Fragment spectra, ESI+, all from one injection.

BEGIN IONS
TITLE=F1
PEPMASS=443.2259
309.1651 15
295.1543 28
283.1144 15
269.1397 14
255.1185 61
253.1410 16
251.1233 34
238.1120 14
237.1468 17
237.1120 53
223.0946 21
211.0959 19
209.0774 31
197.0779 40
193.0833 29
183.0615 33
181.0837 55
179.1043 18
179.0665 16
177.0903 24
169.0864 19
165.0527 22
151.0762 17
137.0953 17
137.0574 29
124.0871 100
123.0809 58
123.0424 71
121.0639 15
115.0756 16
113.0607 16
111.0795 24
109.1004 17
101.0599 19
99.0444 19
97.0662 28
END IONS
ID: By mass alone: 169.0864 C9H13O3+, 115.0756 C6H11O2+, 101.0599 C5H9O2+, 99.0444 C5H7O2+. No formula scored well. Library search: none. Eluted at 11.3 min.

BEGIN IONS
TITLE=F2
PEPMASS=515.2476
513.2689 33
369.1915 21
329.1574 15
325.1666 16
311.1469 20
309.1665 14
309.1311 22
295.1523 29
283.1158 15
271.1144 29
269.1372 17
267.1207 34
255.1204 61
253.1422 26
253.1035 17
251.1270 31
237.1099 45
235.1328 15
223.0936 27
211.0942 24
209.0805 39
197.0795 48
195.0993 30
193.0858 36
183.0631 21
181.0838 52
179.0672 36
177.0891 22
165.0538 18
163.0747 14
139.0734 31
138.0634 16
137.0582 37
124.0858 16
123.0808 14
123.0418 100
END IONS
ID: Ion formula probably C21H35N6O9+. This spectrum alone may not be enough to confirm it. Eluted at 11.6 min.
Peak formulas, by exact mass: 211.0942 C7H11N6O2+; 253.1422 C12H19N3O3+•; 269.1372 C12H19N3O4+•; 309.1311 C12H17N6O4+; 311.1469 C12H19N6O4+; 325.1666 C18H21N4O2+ (C3H14N2O7 lost); 329.1574 C12H21N6O5+ (C9H14O4 lost)

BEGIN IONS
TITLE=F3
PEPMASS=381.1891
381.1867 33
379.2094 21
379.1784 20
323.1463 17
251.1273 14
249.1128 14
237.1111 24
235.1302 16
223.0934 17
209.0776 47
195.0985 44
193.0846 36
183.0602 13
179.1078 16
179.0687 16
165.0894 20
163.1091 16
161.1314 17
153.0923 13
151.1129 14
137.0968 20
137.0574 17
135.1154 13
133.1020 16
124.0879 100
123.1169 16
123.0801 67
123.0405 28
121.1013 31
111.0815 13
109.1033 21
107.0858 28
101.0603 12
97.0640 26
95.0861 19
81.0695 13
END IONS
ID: By mass alone: 123.1169 C9H15+, 121.1013 C9H13+, 107.0858 C8H11+, 81.0695 C6H9+. No formula scored well. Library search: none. Eluted at 11.1 min.

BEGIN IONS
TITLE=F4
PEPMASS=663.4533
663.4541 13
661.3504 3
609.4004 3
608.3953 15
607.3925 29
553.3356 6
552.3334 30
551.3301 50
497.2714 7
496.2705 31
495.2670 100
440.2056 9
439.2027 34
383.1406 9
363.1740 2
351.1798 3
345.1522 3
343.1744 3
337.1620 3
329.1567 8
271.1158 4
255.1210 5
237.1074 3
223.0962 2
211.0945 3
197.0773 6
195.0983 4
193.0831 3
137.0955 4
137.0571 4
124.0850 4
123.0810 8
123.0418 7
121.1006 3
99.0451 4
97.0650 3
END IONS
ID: Likely Tris(2,4-di-tert-butylphenyl)phosphate, CC(C)(C)c1ccc(OP(=O)(Oc2ccc(C(C)(C)C)cc2C(C)(C)C)Oc2ccc(C(C)(C)C)cc2C(C)(C)C)c(C(C)(C)C)c1 (C42H63O4P, [M+H]+). Class: Organic phosphoric acids and derivatives. Eluted at 11.0 min.
Peak formulas, by exact mass: 383.1406 C22H24O4P+; 439.2027 C26H32O4P+; 495.2670 C30H40O4P+ (C12H24 lost); 551.3301 C34H48O4P+ (C8H16 lost); 607.3925 C38H56O4P+ (C4H8 lost); 663.4541 C42H64O4P+ precursor
Possible structures for C42H63O4P [M+H]+ (probability): 82% Tris(2,4-di-tert-butylphenyl)phosphate, CC(C)(C)c1ccc(OP(=O)(Oc2ccc(C(C)(C)C)cc2C(C)(C)C)Oc2ccc(C(C)(C)C)cc2C(C)(C)C)c(C(C)(C)C)c1; 18% none of these

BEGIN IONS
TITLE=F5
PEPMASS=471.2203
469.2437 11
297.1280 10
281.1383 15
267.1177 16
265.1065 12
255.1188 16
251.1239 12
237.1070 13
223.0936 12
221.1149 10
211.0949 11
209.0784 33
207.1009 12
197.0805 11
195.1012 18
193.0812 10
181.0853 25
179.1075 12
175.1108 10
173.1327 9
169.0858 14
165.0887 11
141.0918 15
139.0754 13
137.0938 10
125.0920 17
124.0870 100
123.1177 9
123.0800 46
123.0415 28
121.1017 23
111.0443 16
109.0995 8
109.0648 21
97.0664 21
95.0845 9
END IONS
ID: By mass alone: 173.1327 C13H17+, 121.1017 C9H13+, 111.0443 C6H7O2+, 109.0648 C7H9O+. No formula scored well. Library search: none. Eluted at 11.2 min.

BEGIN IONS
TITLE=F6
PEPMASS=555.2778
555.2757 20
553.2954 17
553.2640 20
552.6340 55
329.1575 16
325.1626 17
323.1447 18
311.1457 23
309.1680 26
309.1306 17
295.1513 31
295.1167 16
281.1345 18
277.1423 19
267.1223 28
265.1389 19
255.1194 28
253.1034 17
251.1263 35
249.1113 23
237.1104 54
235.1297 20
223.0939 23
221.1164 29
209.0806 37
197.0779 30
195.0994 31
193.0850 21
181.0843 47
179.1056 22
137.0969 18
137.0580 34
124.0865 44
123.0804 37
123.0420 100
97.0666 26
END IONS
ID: No formula scored well. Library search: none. Eluted at 11.3 min.

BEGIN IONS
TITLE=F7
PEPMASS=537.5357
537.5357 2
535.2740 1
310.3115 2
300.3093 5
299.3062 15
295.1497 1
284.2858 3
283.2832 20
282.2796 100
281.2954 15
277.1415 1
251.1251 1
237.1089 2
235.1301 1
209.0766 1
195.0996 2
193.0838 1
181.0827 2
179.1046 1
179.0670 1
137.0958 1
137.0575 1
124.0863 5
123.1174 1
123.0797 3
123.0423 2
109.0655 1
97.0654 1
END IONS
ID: [M+H]+ of C34H68N2O2; a weak lead is N-[2-(hexadecanoylamino)ethyl]hexadecanamide, CCCCCCCCCCCCCCCC(=O)NCCNC(=O)CCCCCCCCCCCCCCC or something close to it. Class: Fatty Acyls. Eluted at 11.2 min.
Peak formulas, by exact mass: 281.2954 C18H37N2+; 282.2796 C18H36NO+; 299.3062 C18H39N2O+; 537.5357 C34H69N2O2+ precursor
Possible structures for C34H68N2O2 [M+H]+ (probability): 67% N-[2-(hexadecanoylamino)ethyl]hexadecanamide, CCCCCCCCCCCCCCCC(=O)NCCNC(=O)CCCCCCCCCCCCCCC; 33% none of these

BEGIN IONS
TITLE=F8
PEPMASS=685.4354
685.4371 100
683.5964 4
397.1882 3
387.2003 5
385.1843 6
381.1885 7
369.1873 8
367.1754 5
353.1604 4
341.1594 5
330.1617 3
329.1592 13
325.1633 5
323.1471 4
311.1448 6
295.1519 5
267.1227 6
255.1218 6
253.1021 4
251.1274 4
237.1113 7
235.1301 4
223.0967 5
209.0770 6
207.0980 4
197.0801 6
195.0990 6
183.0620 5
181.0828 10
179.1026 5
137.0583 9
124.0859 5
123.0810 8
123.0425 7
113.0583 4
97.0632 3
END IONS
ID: Ion formula C42H63NaO4P+; adduct and structure open. This ion alone may not settle the call. Eluted at 11.1 min.

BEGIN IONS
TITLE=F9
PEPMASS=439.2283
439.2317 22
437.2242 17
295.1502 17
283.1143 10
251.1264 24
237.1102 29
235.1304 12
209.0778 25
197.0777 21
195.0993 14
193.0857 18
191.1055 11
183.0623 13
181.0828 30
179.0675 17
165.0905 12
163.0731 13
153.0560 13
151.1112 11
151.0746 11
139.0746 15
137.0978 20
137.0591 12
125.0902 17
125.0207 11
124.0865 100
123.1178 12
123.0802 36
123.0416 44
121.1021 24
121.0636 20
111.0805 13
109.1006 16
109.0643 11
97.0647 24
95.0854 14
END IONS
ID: By mass alone: 111.0805 C7H11O+, 109.1006 C8H13+, 97.0647 C6H9O+, 95.0854 C7H11+. No formula scored well. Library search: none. Eluted at 11.0 min.

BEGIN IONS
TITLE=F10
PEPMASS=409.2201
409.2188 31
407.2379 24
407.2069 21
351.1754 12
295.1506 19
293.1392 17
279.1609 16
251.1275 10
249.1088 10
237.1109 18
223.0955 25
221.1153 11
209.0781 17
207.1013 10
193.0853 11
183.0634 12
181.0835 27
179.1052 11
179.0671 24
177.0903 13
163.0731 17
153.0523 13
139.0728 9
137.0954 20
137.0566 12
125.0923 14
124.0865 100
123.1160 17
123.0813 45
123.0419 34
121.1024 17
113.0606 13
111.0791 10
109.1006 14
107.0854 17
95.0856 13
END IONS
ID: Ion formula probably C20H34NaO7+. This spectrum alone may not be enough to confirm it. Eluted at 11.1 min.
Peak formulas, by exact mass: 95.0856 C7H11+; 107.0854 C8H11+; 109.1006 C8H13+; 113.0606 C6H9O2+; 123.1160 C9H15+; 153.0523 C6H10NaO3+; 207.1013 C12H15O3+; 221.1153 C11H18NaO3+ (C9H16O4 lost); 249.1088 C12H18NaO4+ (C8H16O3 lost); 409.2188 C20H34NaO7+ precursor

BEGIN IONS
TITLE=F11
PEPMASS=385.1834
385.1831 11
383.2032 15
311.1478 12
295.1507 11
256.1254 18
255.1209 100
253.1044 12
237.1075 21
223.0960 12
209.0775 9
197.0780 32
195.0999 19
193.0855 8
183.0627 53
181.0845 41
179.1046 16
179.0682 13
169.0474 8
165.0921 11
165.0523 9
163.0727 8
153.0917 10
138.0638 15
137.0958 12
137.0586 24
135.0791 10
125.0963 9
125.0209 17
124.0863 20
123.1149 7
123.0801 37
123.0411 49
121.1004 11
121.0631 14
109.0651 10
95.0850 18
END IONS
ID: By mass alone: 125.0963 C8H13O+, 109.0651 C7H9O+, 95.0850 C7H11+. No formula scored well. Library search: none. Eluted at 11.4 min.

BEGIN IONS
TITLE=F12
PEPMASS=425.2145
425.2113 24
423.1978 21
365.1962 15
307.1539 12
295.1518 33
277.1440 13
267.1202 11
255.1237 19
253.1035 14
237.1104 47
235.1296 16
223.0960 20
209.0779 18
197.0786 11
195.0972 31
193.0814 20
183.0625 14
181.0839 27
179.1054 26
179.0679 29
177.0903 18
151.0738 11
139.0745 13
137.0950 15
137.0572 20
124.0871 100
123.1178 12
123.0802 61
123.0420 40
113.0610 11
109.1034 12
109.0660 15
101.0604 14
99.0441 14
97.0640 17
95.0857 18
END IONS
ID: Likely formula C20H34O8 ([M+Na]+, ion C20H34NaO8+). This scan alone may not settle the call. Eluted at 11.3 min.
Peak formulas, by exact mass: 95.0857 C7H11+; 97.0640 C6H9O+; 99.0441 C5H7O2+; 101.0604 C5H9O2+; 151.0738 C7H12NaO2+; 307.1539 C17H23O5+ (C3H11NaO3 lost); 365.1962 C20H29O6+ (H5NaO2 lost); 425.2113 C20H34NaO8+ precursor

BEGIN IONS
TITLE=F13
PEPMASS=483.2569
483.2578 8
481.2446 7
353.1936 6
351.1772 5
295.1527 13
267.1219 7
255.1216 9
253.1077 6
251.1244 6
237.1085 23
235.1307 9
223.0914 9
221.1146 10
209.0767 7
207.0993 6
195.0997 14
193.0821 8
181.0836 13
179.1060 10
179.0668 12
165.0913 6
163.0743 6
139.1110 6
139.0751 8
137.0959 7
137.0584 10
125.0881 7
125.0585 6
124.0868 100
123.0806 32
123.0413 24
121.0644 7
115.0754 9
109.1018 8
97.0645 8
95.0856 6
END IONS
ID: By mass alone: 165.0913 C10H13O2+, 115.0754 C6H11O2+, 97.0645 C6H9O+, 95.0856 C7H11+. No formula scored well. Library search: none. Eluted at 11.0 min.

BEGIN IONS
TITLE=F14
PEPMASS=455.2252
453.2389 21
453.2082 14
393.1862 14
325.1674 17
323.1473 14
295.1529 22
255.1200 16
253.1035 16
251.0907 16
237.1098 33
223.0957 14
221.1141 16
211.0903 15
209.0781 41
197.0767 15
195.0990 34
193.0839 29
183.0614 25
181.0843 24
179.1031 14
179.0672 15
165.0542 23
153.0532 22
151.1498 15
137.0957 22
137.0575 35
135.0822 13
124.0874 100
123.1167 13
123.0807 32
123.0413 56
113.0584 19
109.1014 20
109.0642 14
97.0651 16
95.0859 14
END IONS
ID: By mass alone: 123.1167 C9H15+, 109.1014 C8H13+, 97.0651 C6H9O+, 95.0859 C7H11+. No formula scored well. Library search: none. Eluted at 11.3 min.

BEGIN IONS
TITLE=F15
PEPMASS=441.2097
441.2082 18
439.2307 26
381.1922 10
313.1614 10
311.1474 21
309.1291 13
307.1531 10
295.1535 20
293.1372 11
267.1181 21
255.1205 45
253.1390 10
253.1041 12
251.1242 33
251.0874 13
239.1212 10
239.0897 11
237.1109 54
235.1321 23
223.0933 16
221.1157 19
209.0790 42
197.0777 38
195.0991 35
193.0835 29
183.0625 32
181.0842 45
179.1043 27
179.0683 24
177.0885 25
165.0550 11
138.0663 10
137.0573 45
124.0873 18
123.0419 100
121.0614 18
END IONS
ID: By mass alone: 138.0663 C6H8N3O+. No formula scored well. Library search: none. Eluted at 11.7 min.

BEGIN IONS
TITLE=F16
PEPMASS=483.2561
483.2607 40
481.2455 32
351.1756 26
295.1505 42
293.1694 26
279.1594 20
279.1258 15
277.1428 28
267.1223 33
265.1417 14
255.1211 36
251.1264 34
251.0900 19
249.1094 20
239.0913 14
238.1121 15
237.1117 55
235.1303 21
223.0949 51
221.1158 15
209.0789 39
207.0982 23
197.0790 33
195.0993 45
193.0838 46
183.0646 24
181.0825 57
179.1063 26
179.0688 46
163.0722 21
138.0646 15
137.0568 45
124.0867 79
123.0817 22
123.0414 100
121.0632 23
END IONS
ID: No formula scored well. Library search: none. Eluted at 11.5 min.

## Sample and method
Mass spectrometer: maXis
Sample: method: RP-HPLC C18, LC-MS/MS, maXis; run type: blank
Title: HE test - plasma - untargeted MS
